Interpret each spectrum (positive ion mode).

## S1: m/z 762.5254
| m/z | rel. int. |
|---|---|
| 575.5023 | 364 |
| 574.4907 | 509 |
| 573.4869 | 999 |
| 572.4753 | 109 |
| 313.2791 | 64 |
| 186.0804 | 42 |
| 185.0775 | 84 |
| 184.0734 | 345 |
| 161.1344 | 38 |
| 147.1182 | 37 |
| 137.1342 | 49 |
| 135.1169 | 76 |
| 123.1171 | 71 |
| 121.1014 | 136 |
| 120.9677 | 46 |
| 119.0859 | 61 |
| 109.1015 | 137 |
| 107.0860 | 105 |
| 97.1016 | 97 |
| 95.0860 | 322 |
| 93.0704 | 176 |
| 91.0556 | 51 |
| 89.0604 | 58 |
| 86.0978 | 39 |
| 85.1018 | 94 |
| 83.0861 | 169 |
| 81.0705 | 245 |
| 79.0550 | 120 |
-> Best ion formula, uncertain: C38H78NNaO10P+. This ion alone may not settle the call. Observed at 313 s.
Assigned peaks: 575.5023 = C35H68NaO4+; 135.1169 = C10H15+; 123.1171 = C9H15+; 121.1014 = C9H13+; 119.0859 = C9H11+; 109.1015 = C8H13+; 107.0860 = C8H11+; 97.1016 = C7H13+; 95.0860 = C7H11+; 93.0704 = C7H9+; 85.1018 = C6H13+; 83.0861 = C6H11+; 81.0705 = C6H9+; 79.0550 = C6H7+

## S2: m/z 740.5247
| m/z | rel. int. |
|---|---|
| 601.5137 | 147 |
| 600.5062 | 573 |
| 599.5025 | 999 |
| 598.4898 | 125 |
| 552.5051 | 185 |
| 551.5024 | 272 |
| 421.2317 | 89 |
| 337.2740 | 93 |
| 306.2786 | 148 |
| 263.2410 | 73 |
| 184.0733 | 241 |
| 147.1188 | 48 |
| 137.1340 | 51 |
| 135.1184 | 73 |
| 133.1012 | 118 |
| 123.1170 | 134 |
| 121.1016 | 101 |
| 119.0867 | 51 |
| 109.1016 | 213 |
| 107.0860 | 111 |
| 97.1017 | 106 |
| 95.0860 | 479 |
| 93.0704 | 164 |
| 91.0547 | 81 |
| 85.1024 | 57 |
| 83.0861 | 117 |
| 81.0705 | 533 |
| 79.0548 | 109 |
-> The ion is C41H75NO8P+. Likely class: Glycerophospholipids. Observed at 318 s.
Assigned peaks: 337.2740 = C21H37O3+; 184.0733 = C5H15NO4P+; 133.1012 = C10H13+; 123.1170 = C9H15+; 121.1016 = C9H13+; 119.0867 = C9H11+; 109.1016 = C8H13+; 107.0860 = C8H11+; 97.1017 = C7H13+; 95.0860 = C7H11+; 93.0704 = C7H9+; 91.0547 = C7H7+; 85.1024 = C6H13+; 83.0861 = C6H11+; 81.0705 = C6H9+; 79.0548 = C6H7+

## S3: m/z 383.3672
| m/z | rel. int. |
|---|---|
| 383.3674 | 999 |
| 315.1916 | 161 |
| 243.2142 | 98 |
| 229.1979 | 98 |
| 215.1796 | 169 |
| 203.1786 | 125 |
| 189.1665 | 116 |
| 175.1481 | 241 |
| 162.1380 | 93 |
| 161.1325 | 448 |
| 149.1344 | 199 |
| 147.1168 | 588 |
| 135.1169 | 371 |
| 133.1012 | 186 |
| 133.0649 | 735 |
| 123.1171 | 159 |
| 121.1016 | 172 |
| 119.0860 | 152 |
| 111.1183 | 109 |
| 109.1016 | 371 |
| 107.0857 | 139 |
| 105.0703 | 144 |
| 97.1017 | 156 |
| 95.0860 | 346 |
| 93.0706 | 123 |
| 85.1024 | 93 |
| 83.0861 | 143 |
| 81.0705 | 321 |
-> The ion is C28H47+. Likely class: Steroids and steroid derivatives. Observed at 316 s.
Assigned peaks: 383.3674 = C28H47+ precursor; 215.1796 = C16H23+; 175.1481 = C13H19+; 161.1325 = C12H17+; 147.1168 = C11H15+; 135.1169 = C10H15+; 133.1012 = C10H13+; 123.1171 = C9H15+; 121.1016 = C9H13+; 119.0860 = C9H11+; 109.1016 = C8H13+; 107.0857 = C8H11+; 105.0703 = C8H9+; 97.1017 = C7H13+; 95.0860 = C7H11+; 93.0706 = C7H9+; 85.1024 = C6H13+; 83.0861 = C6H11+; 81.0705 = C6H9+
Structure candidates, most likely first: Campesterol, CC(C)C(C)CCC(C)C1CCC2C3CC=C4CC(O)CCC4(C)C3CCC12C as [M+H-H2O]+, p=11%; 6alpha-hydroxycampestanol, CC(C)C(C)CCC(C)C1CCC2C3CC(O)C4CC(O)CCC4(C)C3CCC12C as [M+H-2H2O]+, p=5%; CC1=CCC2(C)C(=CCC3C2CCC2(C)C(C(C)CCCC(C)C)CCC32)C1 as [M+H]+, p=4%; not listed, p=80%

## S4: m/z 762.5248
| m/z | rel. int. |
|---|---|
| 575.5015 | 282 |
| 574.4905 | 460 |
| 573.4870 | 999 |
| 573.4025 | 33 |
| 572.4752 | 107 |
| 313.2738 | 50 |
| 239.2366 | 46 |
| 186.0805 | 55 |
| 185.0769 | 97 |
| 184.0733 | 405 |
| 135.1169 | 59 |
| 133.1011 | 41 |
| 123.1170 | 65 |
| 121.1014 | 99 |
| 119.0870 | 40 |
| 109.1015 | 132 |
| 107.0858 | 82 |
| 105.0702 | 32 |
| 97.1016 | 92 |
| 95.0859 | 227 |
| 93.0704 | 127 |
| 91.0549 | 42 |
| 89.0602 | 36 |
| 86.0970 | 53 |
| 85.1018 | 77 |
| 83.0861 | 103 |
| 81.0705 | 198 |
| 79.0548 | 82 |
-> Best ion formula, uncertain: C40H77NO10P+. This scan alone may not settle the call. Observed at 325 s.
Assigned peaks: 573.4870 = C37H65O4+; 313.2738 = C19H37O3+; 184.0733 = C5H15NO4P+; 135.1169 = C10H15+; 133.1011 = C10H13+; 123.1170 = C9H15+; 121.1014 = C9H13+; 109.1015 = C8H13+; 107.0858 = C8H11+; 97.1016 = C7H13+; 95.0859 = C7H11+; 93.0704 = C7H9+; 91.0549 = C7H7+; 85.1018 = C6H13+; 83.0861 = C6H11+; 81.0705 = C6H9+; 79.0548 = C6H7+

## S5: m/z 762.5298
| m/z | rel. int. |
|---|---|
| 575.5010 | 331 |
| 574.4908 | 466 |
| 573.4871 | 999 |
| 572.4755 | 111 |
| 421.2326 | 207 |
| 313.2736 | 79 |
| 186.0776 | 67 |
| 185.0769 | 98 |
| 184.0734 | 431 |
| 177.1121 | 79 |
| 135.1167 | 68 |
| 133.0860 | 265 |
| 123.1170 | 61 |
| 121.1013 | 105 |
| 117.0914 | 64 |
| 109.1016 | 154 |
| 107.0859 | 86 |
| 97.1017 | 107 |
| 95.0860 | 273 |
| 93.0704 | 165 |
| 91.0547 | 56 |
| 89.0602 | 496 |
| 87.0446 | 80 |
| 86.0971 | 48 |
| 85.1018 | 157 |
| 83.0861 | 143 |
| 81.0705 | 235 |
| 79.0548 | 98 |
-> Best ion formula, uncertain: C40H77NO10P+. This ion alone may not settle the call. Observed at 319 s.
Assigned peaks: 573.4871 = C37H65O4+; 313.2736 = C19H37O3+; 184.0734 = C5H15NO4P+; 135.1167 = C10H15+; 123.1170 = C9H15+; 121.1013 = C9H13+; 117.0914 = C6H13O2+; 109.1016 = C8H13+; 107.0859 = C8H11+; 97.1017 = C7H13+; 95.0860 = C7H11+; 93.0704 = C7H9+; 91.0547 = C7H7+; 87.0446 = C4H7O2+; 85.1018 = C6H13+; 83.0861 = C6H11+; 81.0705 = C6H9+; 79.0548 = C6H7+

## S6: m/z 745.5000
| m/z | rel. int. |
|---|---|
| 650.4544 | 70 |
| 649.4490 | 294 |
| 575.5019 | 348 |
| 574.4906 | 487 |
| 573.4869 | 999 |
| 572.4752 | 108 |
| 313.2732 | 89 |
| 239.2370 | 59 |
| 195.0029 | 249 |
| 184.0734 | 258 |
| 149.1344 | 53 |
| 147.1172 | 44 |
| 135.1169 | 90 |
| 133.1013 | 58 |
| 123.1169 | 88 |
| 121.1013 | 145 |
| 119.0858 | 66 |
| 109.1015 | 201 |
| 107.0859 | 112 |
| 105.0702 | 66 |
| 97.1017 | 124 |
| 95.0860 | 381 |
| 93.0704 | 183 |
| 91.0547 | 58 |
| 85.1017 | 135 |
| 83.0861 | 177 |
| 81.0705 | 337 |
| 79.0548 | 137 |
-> The ion is C40H74O10P+. Likely class: Glycerophospholipids. This scan alone may not settle the call. Observed at 325 s.
Assigned peaks: 239.2370 = C16H31O+; 184.0734 = C9H12O4+•; 147.1172 = C11H15+; 135.1169 = C10H15+; 133.1013 = C10H13+; 123.1169 = C9H15+; 121.1013 = C9H13+; 119.0858 = C9H11+; 109.1015 = C8H13+; 107.0859 = C8H11+; 105.0702 = C8H9+; 97.1017 = C7H13+; 95.0860 = C7H11+; 93.0704 = C7H9+; 91.0547 = C7H7+; 85.1017 = C6H13+; 83.0861 = C6H11+; 81.0705 = C6H9+; 79.0548 = C6H7+

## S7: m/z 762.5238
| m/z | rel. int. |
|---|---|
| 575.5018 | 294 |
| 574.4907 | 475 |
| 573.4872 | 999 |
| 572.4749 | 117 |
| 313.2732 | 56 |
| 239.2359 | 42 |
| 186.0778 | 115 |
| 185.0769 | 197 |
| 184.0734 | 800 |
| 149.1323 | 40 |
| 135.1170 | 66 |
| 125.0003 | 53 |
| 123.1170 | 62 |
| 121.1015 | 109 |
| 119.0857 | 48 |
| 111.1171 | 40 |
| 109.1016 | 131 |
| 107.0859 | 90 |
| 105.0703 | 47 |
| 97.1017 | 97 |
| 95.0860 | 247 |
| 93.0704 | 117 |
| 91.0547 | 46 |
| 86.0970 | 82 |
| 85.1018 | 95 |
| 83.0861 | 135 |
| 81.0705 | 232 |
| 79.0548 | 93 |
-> Fragments with one fitting formula: 135.1170 C10H15+, 123.1170 C9H15+, 121.1015 C9H13+, 109.1016 C8H13+, 107.0859 C8H11+, 97.1017 C7H13+, 95.0860 C7H11+, 93.0704 C7H9+, 86.0970 C5H12N+, 85.1018 C6H13+, 83.0861 C6H11+, 81.0705 C6H9+, 79.0548 C6H7+. Formula: undetermined. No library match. Observed at 331 s.

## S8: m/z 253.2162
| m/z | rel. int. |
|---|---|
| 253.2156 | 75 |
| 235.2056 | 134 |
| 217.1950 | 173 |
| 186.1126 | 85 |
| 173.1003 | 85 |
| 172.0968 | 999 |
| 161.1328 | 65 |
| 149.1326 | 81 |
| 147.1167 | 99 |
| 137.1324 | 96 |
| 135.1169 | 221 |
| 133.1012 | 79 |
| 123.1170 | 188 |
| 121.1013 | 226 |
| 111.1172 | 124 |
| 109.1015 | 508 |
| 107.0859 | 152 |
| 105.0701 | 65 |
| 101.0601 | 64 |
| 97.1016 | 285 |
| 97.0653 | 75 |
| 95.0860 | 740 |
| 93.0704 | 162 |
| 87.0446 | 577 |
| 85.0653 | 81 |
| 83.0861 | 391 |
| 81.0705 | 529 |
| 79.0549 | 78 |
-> The ion is C16H29O2+. Observed at 314 s.
Assigned peaks: 253.2156 = C16H29O2+ precursor; 235.2056 = C16H27O+ (loss of H2O); 217.1950 = C16H25+ (loss of 2 H2O); 149.1326 = C11H17+; 137.1324 = C10H17+; 135.1169 = C10H15+; 133.1012 = C10H13+; 123.1170 = C9H15+; 121.1013 = C9H13+; 111.1172 = C8H15+; 109.1015 = C8H13+; 107.0859 = C8H11+; 105.0701 = C8H9+; 101.0601 = C5H9O2+; 97.1016 = C7H13+; 97.0653 = C6H9O+; 95.0860 = C7H11+; 93.0704 = C7H9+; 87.0446 = C4H7O2+; 85.0653 = C5H9O+; 83.0861 = C6H11+; 81.0705 = C6H9+; 79.0549 = C6H7+

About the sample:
Instrument: Q-Exactive
Sample: run type: blank; method: Q-Exactive LC-MS/MS
Dataset: 3D-Maize I
Accession: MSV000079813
